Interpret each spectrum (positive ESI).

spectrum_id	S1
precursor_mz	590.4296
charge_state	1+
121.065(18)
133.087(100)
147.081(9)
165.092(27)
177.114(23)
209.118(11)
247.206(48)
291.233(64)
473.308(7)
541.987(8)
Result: Tentatively CCCCCCCCCc1ccc(OCCOCCOCCOCCOCCOCCOCCOCCO)cc1 or a related isomer (C31H56O9, [M+NH4]+). Retention time: 10.3 min.
Structure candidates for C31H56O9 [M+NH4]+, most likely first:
- CCCCCCCCCc1ccc(OCCOCCOCCOCCOCCOCCOCCOCCO)cc1 0.33
- CCC(C)CCC(CC)c1ccc(OCCOCCOCCOCCOCCOCCOCCOCCO)cc1 0.04
- CCCCCCC(C)(C)c1ccc(OCCOCCOCCOCCOCCOCCOCCOCCO)cc1 0.04
- CCCCC(CCCC)c1ccc(OCCOCCOCCOCCOCCOCCOCCOCCO)cc1 0.03
- none of these 0.56
Peak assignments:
- 291.233: C19H31O2+
- 247.206: C17H27O+
- 209.118: C12H17O3+
- 165.092: C10H13O2+
- 147.081: C10H11O+
- 121.065: C8H9O+

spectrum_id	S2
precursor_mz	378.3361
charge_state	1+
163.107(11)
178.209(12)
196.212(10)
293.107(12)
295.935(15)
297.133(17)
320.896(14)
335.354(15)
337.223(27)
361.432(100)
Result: Best ion formula, uncertain: C22H45NNaO2+. Another ion of the same compound would help confirm this. Much of the strong signal is not assigned to this ion. Retention time: 9.6 min.

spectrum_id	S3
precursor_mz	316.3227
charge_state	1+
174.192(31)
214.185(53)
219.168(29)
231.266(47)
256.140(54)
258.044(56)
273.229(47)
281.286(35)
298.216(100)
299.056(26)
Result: Best ion formula, uncertain: C19H42NO2+. Much of the strong signal is not assigned to this ion. Retention time: 9.2 min.

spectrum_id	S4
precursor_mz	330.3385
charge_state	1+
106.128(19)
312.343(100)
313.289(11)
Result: Best ion formula, uncertain: C20H44NO2+. This scan alone may not settle the call. Much of the strong signal is not assigned to this ion. Retention time: 9.4 min.

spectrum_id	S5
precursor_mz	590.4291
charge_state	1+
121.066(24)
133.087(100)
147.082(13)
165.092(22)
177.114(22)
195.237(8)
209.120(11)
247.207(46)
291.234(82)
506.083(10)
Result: Tentatively CCCCCCCCCc1ccc(OCCOCCOCCOCCOCCOCCOCCOCCO)cc1 or a related isomer (C31H56O9, [M+NH4]+). Retention time: 9.5 min.
Structure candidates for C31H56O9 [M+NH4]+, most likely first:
- CCCCCCCCCc1ccc(OCCOCCOCCOCCOCCOCCOCCOCCO)cc1 0.33
- CCC(C)CCC(CC)c1ccc(OCCOCCOCCOCCOCCOCCOCCOCCO)cc1 0.04
- CCCCCCC(C)(C)c1ccc(OCCOCCOCCOCCOCCOCCOCCOCCO)cc1 0.04
- CCCCC(CCCC)c1ccc(OCCOCCOCCOCCOCCOCCOCCOCCO)cc1 0.03
- none of these 0.56
Peak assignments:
- 291.234: C19H31O2+
- 247.207: C17H27O+
- 165.092: C10H13O2+
- 147.082: C10H11O+
- 121.066: C8H9O+

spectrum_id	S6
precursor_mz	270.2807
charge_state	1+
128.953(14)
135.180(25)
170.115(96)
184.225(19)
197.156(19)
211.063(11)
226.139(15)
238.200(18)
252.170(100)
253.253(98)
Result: Best ion formula, uncertain: C17H36NO+. This scan alone may not settle the call. Much of the strong signal is not assigned to this ion. Retention time: 9.8 min.

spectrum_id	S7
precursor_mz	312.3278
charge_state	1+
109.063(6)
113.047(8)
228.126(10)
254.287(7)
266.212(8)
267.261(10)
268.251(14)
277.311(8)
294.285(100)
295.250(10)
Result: Best ion formula, uncertain: C20H42NO+. This scan alone may not settle the call. Much of the strong signal is not assigned to this ion. Retention time: 9.2 min.

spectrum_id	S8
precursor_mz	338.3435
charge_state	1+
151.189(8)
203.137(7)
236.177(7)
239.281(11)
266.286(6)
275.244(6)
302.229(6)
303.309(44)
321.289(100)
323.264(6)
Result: Best ion formula, uncertain: C22H44NO+. This scan alone may not settle the call. Much of the strong signal is not assigned to this ion. Retention time: 9.3 min.

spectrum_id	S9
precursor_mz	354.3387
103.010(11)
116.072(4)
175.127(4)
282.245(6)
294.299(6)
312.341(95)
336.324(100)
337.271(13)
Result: Best ion formula, uncertain: C22H44NO2+. Retention time: 10.1 min.

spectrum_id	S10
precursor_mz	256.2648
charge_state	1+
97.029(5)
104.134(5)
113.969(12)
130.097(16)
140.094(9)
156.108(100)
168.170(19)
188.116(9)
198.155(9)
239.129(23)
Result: Best ion formula, uncertain: C16H34NO+. Much of the strong signal is not assigned to this ion. Retention time: 9.4 min.

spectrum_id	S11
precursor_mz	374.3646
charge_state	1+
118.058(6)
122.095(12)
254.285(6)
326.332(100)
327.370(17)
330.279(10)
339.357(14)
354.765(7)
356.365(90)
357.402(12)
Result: Best ion formula, uncertain: C22H48NO3+. This scan alone may not settle the call. Much of the strong signal is not assigned to this ion. Retention time: 9.8 min.

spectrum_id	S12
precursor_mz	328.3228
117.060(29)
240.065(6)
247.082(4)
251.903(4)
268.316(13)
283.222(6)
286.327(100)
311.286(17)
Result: Best ion formula, uncertain: C20H42NO2+. Much of the strong signal is not assigned to this ion. Retention time: 10.0 min.

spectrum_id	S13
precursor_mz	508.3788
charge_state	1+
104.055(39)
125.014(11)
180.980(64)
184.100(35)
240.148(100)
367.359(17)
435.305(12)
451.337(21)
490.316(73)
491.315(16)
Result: Best ion formula, uncertain: C26H55NO6P+. Much of the strong signal is not assigned to this ion. Retention time: 9.9 min.

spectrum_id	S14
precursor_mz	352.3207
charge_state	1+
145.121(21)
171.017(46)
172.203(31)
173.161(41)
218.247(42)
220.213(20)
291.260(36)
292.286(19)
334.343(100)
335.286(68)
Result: Ion formula C20H43NNaO2+; adduct and structure open. Another ion of the same compound would help confirm this. Much of the strong signal is not assigned to this ion. Retention time: 10.1 min.

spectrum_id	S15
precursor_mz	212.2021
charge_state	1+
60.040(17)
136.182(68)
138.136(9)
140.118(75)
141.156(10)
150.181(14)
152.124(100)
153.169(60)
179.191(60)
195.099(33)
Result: Best ion formula, uncertain: C13H26NO+. This scan alone may not settle the call. Much of the strong signal is not assigned to this ion. Retention time: 9.4 min.

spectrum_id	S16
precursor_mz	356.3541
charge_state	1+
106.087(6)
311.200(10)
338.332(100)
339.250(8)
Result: Ion formula C22H46NO2+; adduct and structure open. Much of the strong signal is not assigned to this ion. Retention time: 10.0 min.

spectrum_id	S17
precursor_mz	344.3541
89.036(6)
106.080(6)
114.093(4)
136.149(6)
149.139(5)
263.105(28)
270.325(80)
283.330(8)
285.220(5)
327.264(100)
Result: Best ion formula, uncertain: C21H46NO2+. This scan alone may not settle the call. Much of the strong signal is not assigned to this ion. Retention time: 10.1 min.

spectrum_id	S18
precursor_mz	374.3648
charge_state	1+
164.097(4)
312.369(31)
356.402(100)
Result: Best ion formula, uncertain: C22H48NO3+. Another ion of the same compound would help confirm this. Much of the strong signal is not assigned to this ion. Retention time: 10.2 min.

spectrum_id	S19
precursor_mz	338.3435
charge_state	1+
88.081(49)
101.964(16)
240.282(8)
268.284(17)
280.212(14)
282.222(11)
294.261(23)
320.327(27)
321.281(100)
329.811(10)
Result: Best ion formula, uncertain: C22H44NO+. This scan alone may not settle the call. Much of the strong signal is not assigned to this ion. Retention time: 9.8 min.

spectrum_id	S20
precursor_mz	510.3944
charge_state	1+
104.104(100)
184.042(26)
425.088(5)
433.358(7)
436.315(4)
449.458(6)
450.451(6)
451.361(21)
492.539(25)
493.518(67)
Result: Best ion formula, uncertain: C26H57NO6P+. Much of the strong signal is not assigned to this ion. Retention time: 10.2 min.

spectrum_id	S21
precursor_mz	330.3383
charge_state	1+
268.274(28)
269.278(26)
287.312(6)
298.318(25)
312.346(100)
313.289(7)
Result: Best ion formula, uncertain: C20H44NO2+. This scan alone may not settle the call. Much of the strong signal is not assigned to this ion. Retention time: 10.4 min.

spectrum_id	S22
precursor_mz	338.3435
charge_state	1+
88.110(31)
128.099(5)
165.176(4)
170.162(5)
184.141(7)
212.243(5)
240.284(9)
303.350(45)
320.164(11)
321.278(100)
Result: Best ion formula, uncertain: C22H44NO+. Another ion of the same compound would help confirm this. Much of the strong signal is not assigned to this ion. Retention time: 10.2 min.

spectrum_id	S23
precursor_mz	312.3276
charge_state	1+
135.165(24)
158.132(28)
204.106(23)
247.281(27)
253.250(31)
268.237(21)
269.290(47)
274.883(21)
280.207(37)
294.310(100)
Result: Best ion formula, uncertain: C20H42NO+. This scan alone may not settle the call. Much of the strong signal is not assigned to this ion. Retention time: 10.4 min.

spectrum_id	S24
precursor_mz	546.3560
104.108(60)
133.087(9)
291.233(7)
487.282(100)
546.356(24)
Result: Tentatively the lipid LPC 18:0 (C26H54NO7P, [M+Na]+). Retention time: 9.3 min.
Peak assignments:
- 546.356: C26H54NNaO7P+ (precursor)
- 487.282: C23H45NaO7P+
- 291.233: C19H31O2+
- 104.108: C5H14NO+

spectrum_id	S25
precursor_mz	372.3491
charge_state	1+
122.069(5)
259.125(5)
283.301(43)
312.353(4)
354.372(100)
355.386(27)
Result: Best ion formula, uncertain: C22H46NO3+. Much of the strong signal is not assigned to this ion. Retention time: 9.3 min.

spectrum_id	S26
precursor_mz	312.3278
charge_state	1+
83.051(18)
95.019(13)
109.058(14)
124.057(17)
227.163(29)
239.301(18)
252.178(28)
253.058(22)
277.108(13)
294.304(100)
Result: Best ion formula, uncertain: C20H42NO+. This scan alone may not settle the call. Much of the strong signal is not assigned to this ion. Retention time: 9.9 min.

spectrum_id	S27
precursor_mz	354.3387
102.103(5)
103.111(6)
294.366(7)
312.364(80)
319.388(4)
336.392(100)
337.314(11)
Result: Best ion formula, uncertain: C22H44NO2+. This scan alone may not settle the call. Much of the strong signal is not assigned to this ion. Retention time: 10.6 min.

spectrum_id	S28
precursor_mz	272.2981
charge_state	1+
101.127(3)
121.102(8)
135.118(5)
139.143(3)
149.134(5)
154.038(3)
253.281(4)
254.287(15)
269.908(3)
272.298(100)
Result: Precursor loses H2O to 254.287. Retention time: 10.1 min.

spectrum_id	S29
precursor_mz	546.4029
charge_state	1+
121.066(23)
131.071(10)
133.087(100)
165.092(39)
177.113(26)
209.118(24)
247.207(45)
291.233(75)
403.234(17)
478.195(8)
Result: Tentatively CCCCCCCCCc1ccc(OCCOCCOCCOCCOCCOCCOCCO)cc1 or a related isomer (C29H52O8, [M+NH4]+). Retention time: 10.3 min.
Structure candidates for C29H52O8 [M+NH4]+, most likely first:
- CCCCCCCCCc1ccc(OCCOCCOCCOCCOCCOCCOCCO)cc1 0.21
- CCCCCCC(C)(C)c1ccc(OCCOCCOCCOCCOCCOCCOCCO)cc1 0.17
- none of these 0.62
Peak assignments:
- 403.234: C20H35O8+
- 291.233: C19H31O2+
- 247.207: C17H27O+
- 209.118: C12H17O3+
- 165.092: C10H13O2+
- 131.071: C6H11O3+
- 121.066: C8H9O+

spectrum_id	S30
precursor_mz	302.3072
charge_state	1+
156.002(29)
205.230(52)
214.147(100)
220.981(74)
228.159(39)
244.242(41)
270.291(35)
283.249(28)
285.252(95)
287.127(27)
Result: Ion formula C18H40NO2+; adduct and structure open. This scan alone may not settle the call. Much of the strong signal is not assigned to this ion. Retention time: 9.7 min.

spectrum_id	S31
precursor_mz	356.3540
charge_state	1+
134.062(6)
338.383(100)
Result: Ion formula C22H46NO2+; adduct and structure open. Much of the strong signal is not assigned to this ion. Retention time: 10.4 min.

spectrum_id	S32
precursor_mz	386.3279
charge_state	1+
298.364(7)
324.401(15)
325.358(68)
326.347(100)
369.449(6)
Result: Ion formula C22H44NO4+; adduct and structure open. This scan alone may not settle the call. Much of the strong signal is not assigned to this ion. Retention time: 10.0 min.

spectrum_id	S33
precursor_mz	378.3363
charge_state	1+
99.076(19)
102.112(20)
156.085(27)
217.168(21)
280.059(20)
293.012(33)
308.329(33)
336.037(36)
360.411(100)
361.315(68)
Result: Ion formula C22H45NNaO2+; adduct and structure open. Another ion of the same compound would help confirm this. Much of the strong signal is not assigned to this ion. Retention time: 9.2 min.

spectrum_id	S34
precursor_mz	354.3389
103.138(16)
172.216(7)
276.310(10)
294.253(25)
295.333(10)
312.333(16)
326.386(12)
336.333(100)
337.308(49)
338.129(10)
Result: Best ion formula, uncertain: C22H44NO2+. This scan alone may not settle the call. Retention time: 9.7 min.

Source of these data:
Species: Homo sapiens
Mass spectrometer: LTQ Orbitrap Velos
Study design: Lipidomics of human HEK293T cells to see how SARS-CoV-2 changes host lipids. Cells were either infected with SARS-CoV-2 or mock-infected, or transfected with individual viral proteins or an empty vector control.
Strain: HEK293T
Treatment: viral protein orf10 plasmid
Material: cells
Time: 48 h
Dataset: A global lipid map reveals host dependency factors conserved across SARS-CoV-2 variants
